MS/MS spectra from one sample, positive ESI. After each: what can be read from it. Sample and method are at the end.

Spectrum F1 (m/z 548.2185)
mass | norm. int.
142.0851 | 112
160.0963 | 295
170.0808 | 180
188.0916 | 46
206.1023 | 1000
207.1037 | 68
Best ion formula, uncertain: C20H38NO16+. Elutes at 29 s.
Peak assignments: 160.0963 = C7H14NO3+; 170.0808 = C8H12NO3+; 188.0916 = C8H14NO4+; 206.1023 = C8H16NO5+

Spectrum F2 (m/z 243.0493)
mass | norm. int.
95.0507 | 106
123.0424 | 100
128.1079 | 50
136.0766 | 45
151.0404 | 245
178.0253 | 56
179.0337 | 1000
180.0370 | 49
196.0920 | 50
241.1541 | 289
Precursor loses CH2O2 + H2O to 179.0337. Tentative formulas, best first: C10H11O7+, score 0.24. Elutes at 32 s.

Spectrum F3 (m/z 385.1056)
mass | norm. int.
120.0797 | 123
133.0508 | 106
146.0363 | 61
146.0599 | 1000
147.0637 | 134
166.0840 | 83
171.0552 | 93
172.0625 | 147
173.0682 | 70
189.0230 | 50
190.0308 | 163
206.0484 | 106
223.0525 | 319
[M+H]+ of C16H20N2O7S; a weak lead is OCC1OC(SC(Cc2c[nH]c3cccc(O)c23)=NO)C(O)C(O)C1O or something close to it. Elutes at 45 s.
Possible structures for C16H20N2O7S [M+H]+ (probability): 41% OCC1OC(SC(Cc2c[nH]c3cccc(O)c23)=NO)C(O)C(O)C1O; 6% OCC1OC(SC(Cc2c[nH]c3ccc(O)cc23)=NO)C(O)C(O)C1O (in silico); 53% none of these
Peak assignments: 146.0599 = C9H8NO+; 171.0552 = C10H7N2O+; 172.0625 = C10H8N2O+•; 206.0484 = C7H12NO4S+ (loss of C9H9NO3)

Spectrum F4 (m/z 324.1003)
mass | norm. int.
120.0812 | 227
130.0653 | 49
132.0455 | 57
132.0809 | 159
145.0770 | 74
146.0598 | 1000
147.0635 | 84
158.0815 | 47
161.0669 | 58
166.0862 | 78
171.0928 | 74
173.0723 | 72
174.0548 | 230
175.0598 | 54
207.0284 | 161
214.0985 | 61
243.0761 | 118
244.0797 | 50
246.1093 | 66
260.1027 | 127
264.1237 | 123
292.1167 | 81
By mass alone: 132.0809 C9H10N+, 120.0812 C8H10N+. Often a marker: 120.0812 (phenylalanine immonium); isomers are possible. Elutes at 52 s.

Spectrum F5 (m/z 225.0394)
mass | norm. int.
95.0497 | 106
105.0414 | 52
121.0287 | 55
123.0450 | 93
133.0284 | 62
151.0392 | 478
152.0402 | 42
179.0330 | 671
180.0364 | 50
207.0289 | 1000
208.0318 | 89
Best ion formula, uncertain: C10H9O6+. This spectrum alone may not be enough to confirm it. Elutes at 70 s.
Peak assignments: 95.0497 = C6H7O+ (loss of C4H2O5); 121.0287 = C7H5O2+ (loss of C3H4O4); 123.0450 = C7H7O2+ (loss of C3H2O4); 133.0284 = C8H5O2+ (loss of C2H4O4); 151.0392 = C8H7O3+ (loss of C2H2O3); 179.0330 = C9H7O4+ (loss of CH2O2); 207.0289 = C10H7O5+ (loss of H2O)

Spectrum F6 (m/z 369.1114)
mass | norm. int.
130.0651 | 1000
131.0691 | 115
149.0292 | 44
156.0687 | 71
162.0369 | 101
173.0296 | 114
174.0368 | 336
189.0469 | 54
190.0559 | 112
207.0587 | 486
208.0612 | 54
[M+H]+ of C16H20N2O6S, probably 3-Indolylmethyldesulfoglucosinolate, OCC1OC(SC(Cc2c[nH]c3ccccc23)=NO)C(O)C(O)C1O. Elutes at 82 s.
Possible structures for C16H20N2O6S [M+H]+ (probability): 77% 3-Indolylmethyldesulfoglucosinolate, OCC1OC(SC(Cc2c[nH]c3ccccc23)=NO)C(O)C(O)C1O; 23% none of these
Peak assignments: 130.0651 = C9H8N+ indolylmethyl (quinolinium); 162.0369 = C9H8NS+; 173.0296 = C10H7NS+•; 174.0368 = C10H8NS+ (loss of C6H13NO6); 190.0559 = C10H10N2S+•; 207.0587 = C10H11N2OS+ from *SC(Cc1c[nH]c2ccccc12)=NO

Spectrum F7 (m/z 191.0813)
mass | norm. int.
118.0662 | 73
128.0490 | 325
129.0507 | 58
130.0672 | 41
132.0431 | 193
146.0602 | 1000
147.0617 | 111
C10H11N2O2+; most likely C10H10N2O2 as [M+H]+. No structure assigned. Elutes at 101 s.
Peak assignments: 128.0490 = C9H6N+ (loss of CH5NO2); 146.0602 = C9H8NO+ (loss of CH3NO)

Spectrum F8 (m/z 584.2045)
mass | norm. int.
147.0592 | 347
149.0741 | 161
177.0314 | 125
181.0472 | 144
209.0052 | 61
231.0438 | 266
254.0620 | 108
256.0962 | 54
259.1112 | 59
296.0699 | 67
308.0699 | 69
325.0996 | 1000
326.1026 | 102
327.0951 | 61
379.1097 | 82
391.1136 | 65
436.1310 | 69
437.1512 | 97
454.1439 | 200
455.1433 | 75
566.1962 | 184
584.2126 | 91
Best ion formula, uncertain: C21H38N5O10S2+. Elutes at 165 s.
Peak assignments: 147.0592 = C5H11N2OS+; 149.0741 = C5H13N2OS+; 181.0472 = C5H13N2OS2+; 327.0951 = C13H19N4O2S2+; 566.1962 = C21H36N5O9S2+ (loss of H2O)

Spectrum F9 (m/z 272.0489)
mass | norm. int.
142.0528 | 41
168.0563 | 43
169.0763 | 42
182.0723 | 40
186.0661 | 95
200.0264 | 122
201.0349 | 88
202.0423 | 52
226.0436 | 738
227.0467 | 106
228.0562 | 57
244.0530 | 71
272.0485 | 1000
[M+H]+ of C13H9N3O2S, probably O=C(O)C1CSc2ncc3c4ccccc4nc-3n21. Elutes at 170 s.
Possible structures for C13H9N3O2S [M+H]+ (probability): 75% O=C(O)C1CSc2ncc3c4ccccc4nc-3n21; 25% none of these
Peak assignments: 168.0563 = C10H6N3+ (loss of C3H4O2S); 169.0763 = C11H9N2+ (loss of C2HNO2S); 186.0661 = C10H8N3O+ (loss of C3H2OS); 201.0349 = C10H7N3S+•; 226.0436 = C12H8N3S+ (loss of CH2O2); 244.0530 = C12H10N3OS+ (loss of CO); 272.0485 = C13H10N3O2S+ precursor

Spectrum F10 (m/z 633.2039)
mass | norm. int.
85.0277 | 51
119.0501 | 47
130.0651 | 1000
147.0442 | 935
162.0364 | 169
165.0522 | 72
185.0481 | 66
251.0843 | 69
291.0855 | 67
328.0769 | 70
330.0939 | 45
By mass alone: 130.0651 C9H8N+, 85.0277 C4H5O2+. Often a marker: 130.0651 (indole methylene); isomers are possible. Elutes at 181 s.

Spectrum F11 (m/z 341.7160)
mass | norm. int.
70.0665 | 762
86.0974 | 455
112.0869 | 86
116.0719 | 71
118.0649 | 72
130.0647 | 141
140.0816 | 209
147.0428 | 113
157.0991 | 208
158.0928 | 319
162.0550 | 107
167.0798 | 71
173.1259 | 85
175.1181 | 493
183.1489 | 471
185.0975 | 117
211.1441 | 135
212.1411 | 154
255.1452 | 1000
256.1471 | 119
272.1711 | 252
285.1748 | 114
By mass alone: 140.0816 C6H10N3O+, 130.0647 C9H8N+, 118.0649 C8H8N+, 112.0869 C5H10N3+. Elutes at 183 s.

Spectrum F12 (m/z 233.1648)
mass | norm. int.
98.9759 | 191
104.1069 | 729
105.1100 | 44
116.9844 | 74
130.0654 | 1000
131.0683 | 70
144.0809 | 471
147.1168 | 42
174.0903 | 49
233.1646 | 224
Best ion formula, uncertain: C14H21N2O+. Elutes at 184 s.
Peak assignments: 104.1069 = C5H14NO+ (loss of C9H7N); 130.0654 = C9H8N+ (loss of C5H13NO); 144.0809 = C10H10N+ (loss of C4H11NO); 147.1168 = C11H15+ (loss of C3H6N2O); 233.1646 = C14H21N2O+ precursor

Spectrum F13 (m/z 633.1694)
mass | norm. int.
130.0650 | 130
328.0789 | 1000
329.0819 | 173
By mass alone: 130.0650 C9H8N+. Tentative formulas, best first: C30H30N2NaO12+, score 0.10. Elutes at 190 s.

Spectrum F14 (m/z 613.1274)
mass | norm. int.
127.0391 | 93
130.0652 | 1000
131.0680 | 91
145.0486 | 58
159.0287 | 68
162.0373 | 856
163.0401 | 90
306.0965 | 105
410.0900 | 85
By mass alone: 130.0652 C9H8N+, 127.0391 C6H7O3+. Often a marker: 130.0652 (indole methylene); isomers are possible. Elutes at 192 s.

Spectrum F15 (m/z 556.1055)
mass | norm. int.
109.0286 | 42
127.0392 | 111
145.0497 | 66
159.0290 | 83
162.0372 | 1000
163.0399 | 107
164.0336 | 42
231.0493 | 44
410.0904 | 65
By mass alone: 159.0290 C6H7O5+, 145.0497 C6H9O4+, 127.0392 C6H7O3+. Tentative formulas, best first: C24H23NNaO13+, score 0.30. Elutes at 196 s.

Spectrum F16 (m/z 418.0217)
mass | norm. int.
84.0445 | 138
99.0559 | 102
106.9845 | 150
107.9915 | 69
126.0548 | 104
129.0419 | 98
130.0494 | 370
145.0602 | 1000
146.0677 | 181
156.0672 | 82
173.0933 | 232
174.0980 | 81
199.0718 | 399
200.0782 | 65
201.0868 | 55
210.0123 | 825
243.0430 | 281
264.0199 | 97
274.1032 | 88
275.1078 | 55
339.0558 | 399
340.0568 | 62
By mass alone: 145.0602 C5H9N2O3+, 130.0494 C5H8NO3+, 126.0548 C6H8NO2+, 99.0559 C4H7N2O+, 84.0445 C4H6NO+. Elutes at 201 s.

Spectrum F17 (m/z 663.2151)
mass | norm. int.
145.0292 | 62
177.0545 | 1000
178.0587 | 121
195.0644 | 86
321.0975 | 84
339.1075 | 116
[M+H-H2O]+ of C28H40O19; a weak lead is COc1cc(C=CC(=O)OCC2OC(OC3(CO)OC(CO)C(O)C3O)C(O)C(O)C2OC2OC(CO)C(O)C(O)C2O)ccc1O or something close to it. Elutes at 206 s.
Peak assignments: 145.0292 = C9H5O2+; 177.0545 = C10H9O3+; 195.0644 = C10H11O4+; 321.0975 = C16H17O7+; 339.1075 = C16H19O8+

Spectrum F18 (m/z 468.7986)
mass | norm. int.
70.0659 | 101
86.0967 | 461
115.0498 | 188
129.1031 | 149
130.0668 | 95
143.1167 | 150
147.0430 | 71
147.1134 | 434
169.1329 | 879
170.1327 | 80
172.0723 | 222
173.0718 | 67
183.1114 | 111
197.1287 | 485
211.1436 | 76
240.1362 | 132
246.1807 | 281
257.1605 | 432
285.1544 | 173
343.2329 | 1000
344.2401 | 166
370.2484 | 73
By mass alone: 115.0498 C4H7N2O2+, 86.0967 C5H12N+. Often a marker: 86.0967 (leucine or isoleucine immonium); isomers are possible. Elutes at 218 s.

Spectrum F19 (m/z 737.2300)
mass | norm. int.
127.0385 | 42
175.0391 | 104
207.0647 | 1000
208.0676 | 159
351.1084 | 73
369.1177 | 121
C34H41O18+; most likely C34H42O19 as [M+H-H2O]+. No structure assigned. Class: Cinnamic acids and derivatives. Elutes at 219 s.
Possible structures for C34H42O19 [M+H-H2O]+ (probability): 6% 1,2-Disinapoylgentiobiose, COc1cc(C=CC(=O)OC2OC(COC3OC(CO)C(O)C(O)C3O)C(O)C(O)C2OC(=O)C=Cc2cc(OC)c(O)c(OC)c2)cc(OC)c1O; 6% 3',6-Disinapoylsucrose, COc1cc(C=CC(=O)OCC2OC(OC3(CO)OC(CO)C(O)C3OC(=O)C=Cc3cc(OC)c(O)c(OC)c3)C(O)C(O)C2O)cc(OC)c1O; 3% COc1cc(C=CC(=O)OCC2OC(CO)(OC3OC(CO)C(O)C(OC(=O)C=Cc4cc(OC)c(O)c(OC)c4)C3O)C(O)C2O)cc(OC)c1O; 85% none of these
Peak assignments: 127.0385 = C6H7O3+; 175.0391 = C10H7O3+; 207.0647 = C11H11O4+; 351.1084 = C17H19O8+; 369.1177 = C17H21O9+

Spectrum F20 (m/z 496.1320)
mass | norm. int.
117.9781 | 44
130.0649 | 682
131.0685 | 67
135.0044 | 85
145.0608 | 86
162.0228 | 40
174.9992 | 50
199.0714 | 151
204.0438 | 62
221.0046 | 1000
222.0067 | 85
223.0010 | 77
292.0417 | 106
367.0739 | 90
By mass alone: 145.0608 C5H9N2O3+, 130.0649 C9H8N+. Often a marker: 130.0649 (indole methylene); isomers are possible. Tentative formulas, best first: C20H26N5O6S2+, score 0.11. Elutes at 222 s.

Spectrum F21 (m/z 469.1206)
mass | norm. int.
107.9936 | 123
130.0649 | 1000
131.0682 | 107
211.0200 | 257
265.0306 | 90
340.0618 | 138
By mass alone: 130.0649 C9H8N+. Often a marker: 130.0649 (indole methylene); isomers are possible. Elutes at 222 s.

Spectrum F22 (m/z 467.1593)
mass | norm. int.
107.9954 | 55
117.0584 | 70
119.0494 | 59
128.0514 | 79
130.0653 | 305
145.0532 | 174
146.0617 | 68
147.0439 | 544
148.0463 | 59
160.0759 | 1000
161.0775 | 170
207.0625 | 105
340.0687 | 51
[M+H]+ of C20H26N4O7S; probably gammaGluCys(4MeOI3M)Gly, COc1cccc2[nH]cc(CSCC(NC(=O)CCC(N)C(=O)O)C(=O)NCC(=O)O)c12 or a near isomer. Elutes at 229 s.
Possible structures for C20H26N4O7S [M+H]+ (probability): 72% gammaGluCys(4MeOI3M)Gly, COc1cccc2[nH]cc(CSCC(NC(=O)CCC(N)C(=O)O)C(=O)NCC(=O)O)c12; 28% none of these
Peak assignments: 119.0494 = C8H7O+; 130.0653 = C9H8N+; 145.0532 = C9H7NO+•; 147.0439 = C9H7O2+; 160.0759 = C10H10NO+

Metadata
Source given for the study: food metagenome
Instrument: maXis
Preparation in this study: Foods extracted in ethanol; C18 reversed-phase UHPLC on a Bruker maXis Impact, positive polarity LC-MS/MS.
Run details: method: C18 RP-UHPLC, positive mode, maXis Impact; dose: 10x dilution; material: food; extract: ethanol
Project: FOOD Project - Plate 1
Tags: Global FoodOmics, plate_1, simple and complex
